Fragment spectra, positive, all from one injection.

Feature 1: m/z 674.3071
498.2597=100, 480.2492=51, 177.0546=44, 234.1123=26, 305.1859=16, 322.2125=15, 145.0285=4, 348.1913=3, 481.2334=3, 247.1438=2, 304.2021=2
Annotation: [M+H]+ of C37H43N3O9; best candidate, uncertain: N(1),N(5),N(10)-triferuloyl spermidine, COc1cc(C=CC(=O)NCCCCN(CCCNC(=O)C=Cc2ccc(O)c(OC)c2)C(=O)C=Cc2ccc(O)c(OC)c2)ccc1O. Likely class: Cinnamic acids and derivatives. Confidence 0.54. Retention 359 s.
Peak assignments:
  m/z 177.0546 C10H9O3+
  m/z 234.1123 C13H16NO3+
  m/z 305.1859 C17H25N2O3+
  m/z 322.2125 C17H28N3O3+
  m/z 480.2492 C27H34N3O5+ (loss of C10H10O4)
  m/z 498.2597 C27H36N3O6+ (loss of C10H8O3)
Chance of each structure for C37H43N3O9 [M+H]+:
  N(1),N(5),N(10)-triferuloyl spermidine, COc1cc(C=CC(=O)NCCCCN(CCCNC(=O)C=Cc2ccc(O)c(OC)c2)C(=O)C=Cc2ccc(O)c(OC)c2)ccc1O: 0.54
  COc1cc(C=CC(=O)C(CCCNCCCN)N(C(=O)C=Cc2ccc(O)c(OC)c2)C(=O)C=Cc2ccc(O)c(OC)c2)ccc1O: 0.04
  none of these: 0.42

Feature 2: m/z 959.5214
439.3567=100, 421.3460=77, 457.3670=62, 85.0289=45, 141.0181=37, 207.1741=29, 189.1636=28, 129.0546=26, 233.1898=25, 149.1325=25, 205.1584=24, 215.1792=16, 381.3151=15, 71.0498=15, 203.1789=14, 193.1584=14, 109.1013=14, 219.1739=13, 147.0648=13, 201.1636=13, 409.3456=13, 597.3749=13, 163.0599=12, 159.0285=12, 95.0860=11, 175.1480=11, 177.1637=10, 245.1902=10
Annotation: [M+H]+ of C48H78O19; a weak lead is soyasaponin A3, CC1OC(OC2C(OC3C(OC4CCC5(C)C(CCC6(C)C5CC=C5C7CC(C)(C)C(O)C(O)C7(C)CCC56C)C4(C)CO)OC(C(=O)O)C(O)C3O)OC(CO)C(O)C2O)C(O)C(O)C1O or something close to it. Confidence 0.53. Retention 339 s.
Peak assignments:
  m/z 71.0498 C4H7O+
  m/z 85.0289 C4H5O2+
  m/z 95.0860 C7H11+
  m/z 109.1013 C8H13+
  m/z 129.0546 C6H9O3+
  m/z 141.0181 C6H5O4+
  m/z 147.0648 C6H11O4+
  m/z 149.1325 C11H17+
  m/z 159.0285 C6H7O5+
  m/z 163.0599 C6H11O5+
  m/z 175.1480 C13H19+
  m/z 177.1637 C13H21+
  m/z 189.1636 C14H21+
  m/z 193.1584 C13H21O+
  m/z 201.1636 C15H21+
  m/z 203.1789 C15H23+
  m/z 205.1584 C14H21O+
  m/z 207.1741 C14H23O+
  m/z 215.1792 C16H23+
  m/z 219.1739 C15H23O+
  m/z 233.1898 C16H25O+
  m/z 245.1902 C17H25O+
  m/z 381.3151 C27H41O+
  m/z 421.3460 C30H45O+
  m/z 439.3567 C30H47O2+
  m/z 457.3670 C30H49O3+
Chance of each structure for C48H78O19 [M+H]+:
  CC1OC(OC2C(OC3C(OC4CCC5(C)C(CCC6(C)C5CC=C5C7CC(C)(CO)CC(O)C7(C)CCC56C)C4(C)CO)OC(C(=O)O)C(O)C3O)OC(CO)C(O)C2O)C(O)C(O)C1O: 0.20
  soyasaponin A3, CC1OC(OC2C(OC3C(OC4CCC5(C)C(CCC6(C)C5CC=C5C7CC(C)(C)C(O)C(O)C7(C)CCC56C)C4(C)CO)OC(C(=O)O)C(O)C3O)OC(CO)C(O)C2O)C(O)C(O)C1O: 0.10
  none of these: 0.70

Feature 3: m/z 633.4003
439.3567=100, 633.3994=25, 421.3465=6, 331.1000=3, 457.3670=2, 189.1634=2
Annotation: Ion C36H57O9+, likely [M+H]+ of C36H56O9; structure open. Confidence 0.86. Retention 377 s.
Peak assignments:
  m/z 421.3465 C30H45O+
  m/z 439.3567 C30H47O2+ (loss of C6H10O7)
  m/z 633.3994 C36H57O9+ (precursor)
Chance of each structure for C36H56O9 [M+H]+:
  CC1(CO)CCC2(C)CCC3(C)C(=CC(=O)C4C5(C)CCC(OC6OC(C(=O)O)C(O)C(O)C6O)C(C)(C)C5CCC43C)C2C1 (in silico): 0.15
  Cloversaponin I, CC1(C)CC(=O)C2(C)CCC3(C)C(=CCC4C5(C)CCC(OC6OC(C(=O)O)C(O)C(O)C6O)C(C)(CO)C5CCC43C)C2C1: 0.04
  none of these: 0.81

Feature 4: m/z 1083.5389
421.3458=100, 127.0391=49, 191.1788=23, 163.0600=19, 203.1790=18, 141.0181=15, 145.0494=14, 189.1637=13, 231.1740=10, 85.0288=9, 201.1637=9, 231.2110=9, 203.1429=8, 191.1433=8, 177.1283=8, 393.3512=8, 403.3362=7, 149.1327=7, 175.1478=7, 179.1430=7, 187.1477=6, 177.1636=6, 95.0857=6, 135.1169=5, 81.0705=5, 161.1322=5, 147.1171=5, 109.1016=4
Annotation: Ion formula probably C54H83O22+. A better scan would help confirm this. Confidence 0.77. Retention 341 s.
Peak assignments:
  m/z 81.0705 C6H9+
  m/z 85.0288 C4H5O2+
  m/z 95.0857 C7H11+
  m/z 109.1016 C8H13+
  m/z 127.0391 C6H7O3+
  m/z 135.1169 C10H15+
  m/z 141.0181 C6H5O4+
  m/z 145.0494 C6H9O4+
  m/z 147.1171 C11H15+
  m/z 149.1327 C11H17+
  m/z 161.1322 C12H17+
  m/z 163.0600 C6H11O5+
  m/z 175.1478 C13H19+
  m/z 177.1283 C12H17O+
  m/z 177.1636 C13H21+
  m/z 179.1430 C12H19O+
  m/z 187.1477 C14H19+
  m/z 189.1637 C14H21+
  m/z 191.1433 C13H19O+
  m/z 201.1637 C15H21+
  m/z 203.1429 C14H19O+
  m/z 203.1790 C15H23+
  m/z 231.1740 C16H23O+
  m/z 231.2110 C17H27+
  m/z 393.3512 C29H45+
  m/z 403.3362 C30H43+
  m/z 421.3458 C30H45O+

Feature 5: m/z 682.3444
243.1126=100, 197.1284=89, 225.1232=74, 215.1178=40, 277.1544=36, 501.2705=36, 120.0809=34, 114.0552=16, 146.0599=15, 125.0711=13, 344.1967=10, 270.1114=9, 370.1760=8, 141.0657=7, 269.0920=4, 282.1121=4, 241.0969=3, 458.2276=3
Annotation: Low-mass fragments fit 141.0657 C6H9N2O2+, 125.0711 C6H9N2O+, 120.0809 C8H10N+, 114.0552 C5H8NO2+. Retention 359 s.

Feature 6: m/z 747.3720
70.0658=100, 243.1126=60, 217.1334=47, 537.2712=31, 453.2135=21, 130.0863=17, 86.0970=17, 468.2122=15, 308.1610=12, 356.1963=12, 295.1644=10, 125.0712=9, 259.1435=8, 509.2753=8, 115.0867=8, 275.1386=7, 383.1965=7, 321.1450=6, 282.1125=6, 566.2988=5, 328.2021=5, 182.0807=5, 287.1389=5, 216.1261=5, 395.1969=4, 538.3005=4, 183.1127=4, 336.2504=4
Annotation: Low-mass fragments fit 130.0863 C6H12NO2+, 125.0712 C6H9N2O+, 115.0867 C5H11N2O+, 86.0970 C5H12N+, 70.0658 C4H8N+. Retention 338 s.

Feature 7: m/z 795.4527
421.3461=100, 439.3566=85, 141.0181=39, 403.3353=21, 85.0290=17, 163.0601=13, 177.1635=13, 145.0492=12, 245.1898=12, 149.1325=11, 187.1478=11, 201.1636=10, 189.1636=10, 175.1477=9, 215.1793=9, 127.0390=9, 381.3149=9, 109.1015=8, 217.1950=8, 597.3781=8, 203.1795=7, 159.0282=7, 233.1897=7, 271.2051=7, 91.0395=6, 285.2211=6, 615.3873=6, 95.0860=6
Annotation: Ion C42H67O14+, likely [M+H]+ of C42H66O14; structure open. Confidence 0.84. Retention 361 s.
Peak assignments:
  m/z 85.0290 C4H5O2+
  m/z 91.0395 C3H7O3+
  m/z 95.0860 C7H11+
  m/z 109.1015 C8H13+
  m/z 127.0390 C6H7O3+
  m/z 141.0181 C6H5O4+
  m/z 145.0492 C6H9O4+
  m/z 149.1325 C11H17+
  m/z 159.0282 C6H7O5+
  m/z 163.0601 C6H11O5+
  m/z 175.1477 C13H19+
  m/z 177.1635 C13H21+
  m/z 187.1478 C14H19+
  m/z 189.1636 C14H21+
  m/z 201.1636 C15H21+
  m/z 203.1795 C15H23+
  m/z 215.1793 C16H23+
  m/z 217.1950 C16H25+
  m/z 233.1897 C16H25O+
  m/z 245.1898 C17H25O+
  m/z 285.2211 C20H29O+
  m/z 381.3149 C27H41O+
  m/z 403.3353 C30H43+
  m/z 421.3461 C30H45O+
  m/z 439.3566 C30H47O2+
  m/z 597.3781 C36H53O7+ (loss of C6H14O7)
Chance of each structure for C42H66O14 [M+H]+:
  CC1(C)CC(=O)C2(C)CCC3(C)C(=CCC4C5(C)CCC(OC6OC(C(=O)O)C(O)C(O)C6OC6OC(CO)C(O)C(O)C6O)C(C)(CO)C5CCC43C)C2C1: 0.11
  none of these: 0.89

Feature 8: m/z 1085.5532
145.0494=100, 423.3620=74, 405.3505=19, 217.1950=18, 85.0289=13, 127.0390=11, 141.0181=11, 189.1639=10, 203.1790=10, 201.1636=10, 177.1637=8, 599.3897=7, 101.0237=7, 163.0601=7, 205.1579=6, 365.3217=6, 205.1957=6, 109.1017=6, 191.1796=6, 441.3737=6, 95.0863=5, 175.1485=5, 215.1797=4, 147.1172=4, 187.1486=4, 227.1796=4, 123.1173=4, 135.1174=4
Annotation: [M+H]+ of C54H84O22; a weak lead is CC1=C(O)C(=O)CC(OC2CC(C)(C)CC3C4=CCC5C6(C)CCC(OC7OC(C(=O)O)C(O)C(O)C7OC7OC(CO)C(O)C(O)C7OC7OC(CO)C(O)C(O)C7O)C(C)(CO)C6CCC5(C)C4(C)CCC23C)O1 or something close to it. Confidence 0.51. Retention 369 s.
Peak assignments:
  m/z 85.0289 C4H5O2+
  m/z 95.0863 C7H11+
  m/z 101.0237 C4H5O3+
  m/z 109.1017 C8H13+
  m/z 127.0390 C6H7O3+
  m/z 141.0181 C6H5O4+
  m/z 145.0494 C6H9O4+
  m/z 147.1172 C11H15+
  m/z 163.0601 C6H11O5+
  m/z 175.1485 C13H19+
  m/z 177.1637 C13H21+
  m/z 187.1486 C14H19+
  m/z 189.1639 C14H21+
  m/z 191.1796 C14H23+
  m/z 201.1636 C15H21+
  m/z 203.1790 C15H23+
  m/z 205.1957 C15H25+
  m/z 215.1797 C16H23+
  m/z 217.1950 C16H25+
  m/z 227.1796 C17H23+
  m/z 365.3217 C27H41+
  m/z 423.3620 C30H47O+
  m/z 441.3737 C30H49O2+

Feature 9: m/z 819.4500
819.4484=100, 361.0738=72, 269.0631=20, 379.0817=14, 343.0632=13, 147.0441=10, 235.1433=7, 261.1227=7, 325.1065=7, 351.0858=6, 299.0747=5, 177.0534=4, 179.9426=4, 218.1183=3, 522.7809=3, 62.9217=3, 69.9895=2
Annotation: Ion C42H68NaO14+, likely [M+Na]+ of C42H68O14; structure open. Confidence 0.77. Retention 367 s.
Peak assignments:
  m/z 147.0441 C9H7O2+
  m/z 177.0534 C8H10NaO3+
  m/z 269.0631 C10H14NaO7+
  m/z 299.0747 C11H16NaO8+
  m/z 343.0632 C12H16NaO10+
  m/z 361.0738 C12H18NaO11+
  m/z 379.0817 C21H15O7+
  m/z 819.4484 C42H68NaO14+ (precursor)
Chance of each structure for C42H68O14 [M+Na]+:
  Soyasaponin III, CC1(C)CC(O)C2(C)CCC3(C)C(=CCC4C5(C)CCC(OC6OC(C(=O)O)C(O)C(O)C6OC6OC(CO)C(O)C(O)C6O)C(C)(CO)C5CCC43C)C2C1: 0.46
  CC1(C)CC2C3=CCC4C5(C)CCC(OC6OC(C(=O)O)C(O)C(O)C6OC6OC(CO)C(O)C(O)C6O)C(C)(CO)C5CCC4(C)C3(C)CCC2(C)CC1O: 0.07
  CC1(C)CCC2(C(=O)O)CCC3(C)C(CCC4C5(C)CCCC(C)(OC6OC(C(=O)O)C(O)C(O)C6OC6OC(CO)C(O)C(O)C6O)C5CCC43C)C2(C)C1: 0.03
  none of these: 0.44

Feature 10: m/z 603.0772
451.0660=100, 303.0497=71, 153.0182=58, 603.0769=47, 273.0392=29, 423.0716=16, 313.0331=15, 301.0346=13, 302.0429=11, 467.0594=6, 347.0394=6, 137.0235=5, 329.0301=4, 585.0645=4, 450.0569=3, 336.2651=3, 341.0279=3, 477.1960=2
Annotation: Ion formula probably C30H19O14+. Confidence 0.65. Retention 351 s.
Peak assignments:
  m/z 137.0235 C7H5O3+
  m/z 153.0182 C7H5O4+
  m/z 273.0392 C14H9O6+
  m/z 301.0346 C15H9O7+
  m/z 302.0429 C15H10O7+•
  m/z 303.0497 C15H11O7+
  m/z 329.0301 C16H9O8+
  m/z 347.0394 C16H11O9+
  m/z 423.0716 C22H15O9+ (loss of C8H4O5)
  m/z 451.0660 C23H15O10+ (loss of C7H4O4)
  m/z 603.0769 C30H19O14+ (precursor)
Chance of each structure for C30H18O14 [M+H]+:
  O=C1c2c(O)cc(O)cc2OC2(c3ccc(O)c(O)c3)Oc3ccc(-c4oc5cc(O)cc(O)c5c(=O)c4O)cc3OC12O: 0.30
  O=C1c2c(O)cc(O)cc2OC2(c3ccc(O)c(O)c3)Oc3cc(-c4oc5cc(O)cc(O)c5c(=O)c4O)ccc3OC12O: 0.09
  none of these: 0.61

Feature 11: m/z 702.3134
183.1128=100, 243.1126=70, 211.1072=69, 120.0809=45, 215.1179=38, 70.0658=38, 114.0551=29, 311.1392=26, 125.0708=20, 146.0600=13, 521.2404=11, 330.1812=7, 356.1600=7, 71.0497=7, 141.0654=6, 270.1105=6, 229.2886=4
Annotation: Low-mass fragments fit 120.0809 C8H10N+, 114.0551 C5H8NO2+, 71.0497 C4H7O+, 70.0658 C4H8N+. Retention 344 s.

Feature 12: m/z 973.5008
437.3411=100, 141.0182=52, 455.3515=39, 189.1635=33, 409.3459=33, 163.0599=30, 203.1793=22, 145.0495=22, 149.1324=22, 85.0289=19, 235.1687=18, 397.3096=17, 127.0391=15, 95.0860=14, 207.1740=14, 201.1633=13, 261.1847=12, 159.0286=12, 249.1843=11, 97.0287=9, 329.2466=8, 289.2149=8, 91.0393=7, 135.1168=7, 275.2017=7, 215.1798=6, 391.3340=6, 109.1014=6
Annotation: [M+H]+ of C48H76O20; a weak lead is CC1(C)CCC2(C(=O)OC3OC(CO)C(O)C(O)C3O)CCC3(C)C(=CCC4C5(C)CCC(OC6OC(CO)C(O)C(OC7OC(C(=O)O)C(O)C(O)C7O)C6O)C(C)(CO)C5CCC43C)C2C1 or something close to it. Likely class: Prenol lipids. Confidence 0.52. Retention 342 s.
Peak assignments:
  m/z 85.0289 C4H5O2+
  m/z 91.0393 C3H7O3+
  m/z 95.0860 C7H11+
  m/z 97.0287 C5H5O2+
  m/z 109.1014 C8H13+
  m/z 127.0391 C6H7O3+
  m/z 135.1168 C10H15+
  m/z 141.0182 C6H5O4+
  m/z 145.0495 C6H9O4+
  m/z 149.1324 C11H17+
  m/z 159.0286 C6H7O5+
  m/z 163.0599 C6H11O5+
  m/z 189.1635 C14H21+
  m/z 201.1633 C15H21+
  m/z 203.1793 C15H23+
  m/z 207.1740 C14H23O+
  m/z 215.1798 C16H23+
  m/z 261.1847 C17H25O2+
  m/z 275.2017 C18H27O2+
  m/z 397.3096 C27H41O2+
  m/z 409.3459 C29H45O+
  m/z 437.3411 C30H45O2+
  m/z 455.3515 C30H47O3+

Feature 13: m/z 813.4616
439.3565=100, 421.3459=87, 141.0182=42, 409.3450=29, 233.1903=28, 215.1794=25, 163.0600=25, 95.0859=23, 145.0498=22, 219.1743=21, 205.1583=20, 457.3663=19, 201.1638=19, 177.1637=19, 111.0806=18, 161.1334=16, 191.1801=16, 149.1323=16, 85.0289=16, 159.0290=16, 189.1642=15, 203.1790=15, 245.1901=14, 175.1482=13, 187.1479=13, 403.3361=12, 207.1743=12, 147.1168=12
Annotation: [M+H]+ of C42H68O15; a weak lead is Kudzusaponin SA1, CC1(C)CC2C3=CCC4C5(C)CCC(OC6OC(C(=O)O)C(O)C(O)C6OC6OC(CO)C(O)C(O)C6O)C(C)(CO)C5CCC4(C)C3(C)CCC2(C)C(O)C1O or something close to it. Confidence 0.52. Retention 372 s.
Peak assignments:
  m/z 85.0289 C4H5O2+
  m/z 95.0859 C7H11+
  m/z 111.0806 C7H11O+
  m/z 141.0182 C6H5O4+
  m/z 145.0498 C6H9O4+
  m/z 147.1168 C11H15+
  m/z 149.1323 C11H17+
  m/z 159.0290 C6H7O5+
  m/z 161.1334 C12H17+
  m/z 163.0600 C6H11O5+
  m/z 175.1482 C13H19+
  m/z 177.1637 C13H21+
  m/z 187.1479 C14H19+
  m/z 189.1642 C14H21+
  m/z 191.1801 C14H23+
  m/z 201.1638 C15H21+
  m/z 203.1790 C15H23+
  m/z 205.1583 C14H21O+
  m/z 207.1743 C14H23O+
  m/z 215.1794 C16H23+
  m/z 219.1743 C15H23O+
  m/z 233.1903 C16H25O+
  m/z 245.1901 C17H25O+
  m/z 403.3361 C30H43+
  m/z 421.3459 C30H45O+
  m/z 439.3565 C30H47O2+
Chance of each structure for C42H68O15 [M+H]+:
  Kudzusaponin SA1, CC1(C)CC2C3=CCC4C5(C)CCC(OC6OC(C(=O)O)C(O)C(O)C6OC6OC(CO)C(O)C(O)C6O)C(C)(CO)C5CCC4(C)C3(C)CCC2(C)C(O)C1O: 0.16
  none of these: 0.84

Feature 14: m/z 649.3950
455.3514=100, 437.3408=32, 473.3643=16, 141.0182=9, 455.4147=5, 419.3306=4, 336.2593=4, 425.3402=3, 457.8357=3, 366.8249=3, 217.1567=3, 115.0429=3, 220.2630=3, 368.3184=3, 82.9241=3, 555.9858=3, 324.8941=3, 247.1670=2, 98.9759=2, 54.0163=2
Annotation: [M+H]+ of C36H56O10; a weak lead is CC1(C)CCC2(C(=O)O)CCC3(C)C(=CCC4C5(C)CCC(OC6OC(C(=O)O)C(O)C(O)C6O)C(C)(CO)C5CCC43C)C2C1 or something close to it. A better scan would help confirm this. Confidence 0.66. Retention 364 s.
Peak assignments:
  m/z 141.0182 C6H5O4+
  m/z 419.3306 C30H43O+
  m/z 437.3408 C30H45O2+
  m/z 455.3514 C30H47O3+ (loss of C6H10O7)
  m/z 473.3643 C30H49O4+ (loss of C6H8O6)

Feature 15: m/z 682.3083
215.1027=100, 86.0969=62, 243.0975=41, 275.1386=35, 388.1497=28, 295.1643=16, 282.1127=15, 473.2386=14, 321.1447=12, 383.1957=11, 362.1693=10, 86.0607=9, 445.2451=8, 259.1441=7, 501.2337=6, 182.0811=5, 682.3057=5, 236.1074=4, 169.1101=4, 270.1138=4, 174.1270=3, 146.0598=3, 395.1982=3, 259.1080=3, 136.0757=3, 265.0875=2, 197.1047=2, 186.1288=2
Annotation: Ion formula probably C33H48NO14+. Another ion of the same compound would help confirm this. Retention 376 s.

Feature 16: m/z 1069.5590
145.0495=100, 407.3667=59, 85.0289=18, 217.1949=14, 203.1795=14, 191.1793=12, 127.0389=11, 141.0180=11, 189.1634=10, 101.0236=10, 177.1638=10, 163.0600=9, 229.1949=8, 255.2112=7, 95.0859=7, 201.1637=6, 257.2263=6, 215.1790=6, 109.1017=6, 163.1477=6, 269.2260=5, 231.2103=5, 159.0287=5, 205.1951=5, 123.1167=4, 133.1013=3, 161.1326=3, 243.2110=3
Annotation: [M+H]+ of C54H84O21; a weak lead is Soyasaponin bg, CC1=C(O)C(=O)CC(OC2CC(C)(C)CC3C4=CCC5C6(C)CCC(OC7OC(C(=O)O)C(O)C(O)C7OC7OC(CO)C(O)C(O)C7OC7OC(C)C(O)C(O)C7O)C(C)(CO)C6CCC5(C)C4(C)CCC23C)O1 or something close to it. Confidence 0.51. Retention 379 s.
Peak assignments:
  m/z 85.0289 C4H5O2+
  m/z 95.0859 C7H11+
  m/z 101.0236 C4H5O3+
  m/z 109.1017 C8H13+
  m/z 123.1167 C9H15+
  m/z 127.0389 C6H7O3+
  m/z 141.0180 C6H5O4+
  m/z 145.0495 C6H9O4+
  m/z 159.0287 C6H7O5+
  m/z 163.0600 C6H11O5+
  m/z 163.1477 C12H19+
  m/z 177.1638 C13H21+
  m/z 189.1634 C14H21+
  m/z 191.1793 C14H23+
  m/z 201.1637 C15H21+
  m/z 203.1795 C15H23+
  m/z 205.1951 C15H25+
  m/z 215.1790 C16H23+
  m/z 217.1949 C16H25+
  m/z 229.1949 C17H25+
  m/z 231.2103 C17H27+
  m/z 255.2112 C19H27+
  m/z 257.2263 C19H29+
  m/z 269.2260 C20H29+
  m/z 407.3667 C30H47+

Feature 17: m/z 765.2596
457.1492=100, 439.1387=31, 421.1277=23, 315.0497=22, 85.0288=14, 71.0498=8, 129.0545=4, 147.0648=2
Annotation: Ion formula probably C36H45O18+. Confidence 0.51. Retention 345 s.
Peak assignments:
  m/z 71.0498 C4H7O+
  m/z 85.0288 C4H5O2+
  m/z 315.0497 C16H11O7+
  m/z 421.1277 C24H21O7+
  m/z 439.1387 C24H23O8+
  m/z 457.1492 C24H25O9+

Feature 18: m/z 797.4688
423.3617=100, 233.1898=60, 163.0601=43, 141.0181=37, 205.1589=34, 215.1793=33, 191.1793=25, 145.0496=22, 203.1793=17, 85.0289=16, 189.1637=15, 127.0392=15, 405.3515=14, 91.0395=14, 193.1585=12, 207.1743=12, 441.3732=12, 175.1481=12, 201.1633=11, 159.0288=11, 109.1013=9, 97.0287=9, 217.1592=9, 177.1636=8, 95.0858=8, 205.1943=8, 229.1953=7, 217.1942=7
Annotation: [M+H]+ of C42H68O14; a weak lead is Soyasaponin III, CC1(C)CC(O)C2(C)CCC3(C)C(=CCC4C5(C)CCC(OC6OC(C(=O)O)C(O)C(O)C6OC6OC(CO)C(O)C(O)C6O)C(C)(CO)C5CCC43C)C2C1 or something close to it. Confidence 0.50. Retention 365 s.
Peak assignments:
  m/z 85.0289 C4H5O2+
  m/z 91.0395 C3H7O3+
  m/z 95.0858 C7H11+
  m/z 97.0287 C5H5O2+
  m/z 109.1013 C8H13+
  m/z 127.0392 C6H7O3+
  m/z 141.0181 C6H5O4+
  m/z 145.0496 C6H9O4+
  m/z 159.0288 C6H7O5+
  m/z 163.0601 C6H11O5+
  m/z 175.1481 C13H19+
  m/z 177.1636 C13H21+
  m/z 189.1637 C14H21+
  m/z 191.1793 C14H23+
  m/z 193.1585 C13H21O+
  m/z 201.1633 C15H21+
  m/z 203.1793 C15H23+
  m/z 205.1589 C14H21O+
  m/z 207.1743 C14H23O+
  m/z 215.1793 C16H23+
  m/z 217.1592 C15H21O+
  m/z 229.1953 C17H25+
  m/z 233.1898 C16H25O+
  m/z 405.3515 C30H45+
  m/z 423.3617 C30H47O+
  m/z 441.3732 C30H49O2+

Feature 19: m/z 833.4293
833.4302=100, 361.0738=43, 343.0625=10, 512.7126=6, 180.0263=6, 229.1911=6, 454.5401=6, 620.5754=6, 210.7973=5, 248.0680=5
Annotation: Ion formula probably C42H66NaO15+. Confidence 0.86. Retention 371 s.
Peak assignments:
  m/z 248.0680 C13H12O5+•
  m/z 361.0738 C12H18NaO11+
  m/z 833.4302 C42H66NaO15+ (precursor)
Chance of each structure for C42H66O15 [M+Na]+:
  CC1(C)CCC2(C(=O)O)CCC3(C)C(=CCC4C5(C)CCC(OC6OC(C(=O)O)C(O)C(O)C6OC6OC(CO)C(O)C(O)C6O)C(C)(CO)C5CCC43C)C2C1: 0.23
  CC1(C)CCC2(C(=O)OC3OC(CO)C(O)C(OC4OC(C(=O)O)C(O)C(O)C4O)C3O)CCC3(C)C(=CCC4C5(C)CCC(O)C(C)(CO)C5CCC43C)C2C1: 0.08
  Azukisaponin III, CC1(C(=O)O)CCC2(C)CCC3(C)C(=CCC4C5(C)CCC(OC6OC(C(=O)O)C(O)C(O)C6OC6OC(CO)C(O)C(O)C6O)C(C)(CO)C5CCC43C)C2C1: 0.06
  CC1(C)CCC2(C(=O)O)CCC3(C)C(=CCC4C5(C)CCC(OC6OC(CO)C(O)C(O)C6OC6OC(C(=O)OO)C(O)C(O)C6O)C(C)(C)C5CCC43C)C2C1: 0.03
  C=C(C)C1CCC2(C(=O)O)CCC3(C)C(CCC4C5(C)CCC(OC6OC(C(=O)O)C(O)C(OC7OC(CO)C(O)C(O)C7O)C6O)C(C)(CO)C5CCC43C)C12: 0.03
  none of these: 0.57

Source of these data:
Sample origin: Styphnolobium japonicum
Acquired on: Orbitrap Fusion
Setting: botanical garden, adult live plants
Dataset: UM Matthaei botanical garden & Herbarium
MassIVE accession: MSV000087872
